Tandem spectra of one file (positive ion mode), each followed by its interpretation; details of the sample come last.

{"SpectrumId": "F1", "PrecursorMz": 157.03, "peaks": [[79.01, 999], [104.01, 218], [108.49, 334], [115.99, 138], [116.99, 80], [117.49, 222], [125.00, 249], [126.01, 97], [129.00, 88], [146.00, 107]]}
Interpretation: Ion formula probably C4H13O2S2+. This spectrum alone may not be enough to confirm it. RT 240 s.

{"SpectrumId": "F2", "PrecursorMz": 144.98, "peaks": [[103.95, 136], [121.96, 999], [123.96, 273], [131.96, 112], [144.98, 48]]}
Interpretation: Ion formula probably C2H7ClO3P+. This spectrum alone may not be enough to confirm it. RT 534 s.

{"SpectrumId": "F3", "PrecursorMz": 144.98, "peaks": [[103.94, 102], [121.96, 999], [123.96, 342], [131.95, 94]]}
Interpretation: Ion formula probably C2H7ClO3P+. This spectrum alone may not be enough to confirm it. RT 731 s.

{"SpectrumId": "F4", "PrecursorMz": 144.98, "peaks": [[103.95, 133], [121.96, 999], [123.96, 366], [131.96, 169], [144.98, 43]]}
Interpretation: Ion formula probably C2H7ClO3P+. This spectrum alone may not be enough to confirm it. RT 764 s.

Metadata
Mass spectrometer: micrOTOF-Q II
Run type: blank
Dataset: 7120-HGG1 - Dataset Creation from GNPS Molcular Networking
Keywords: Algal VOCs, Imaging Mass Spectrometry, Algal grazers, Chlorophyll breakdown, Algae-grazer interactions
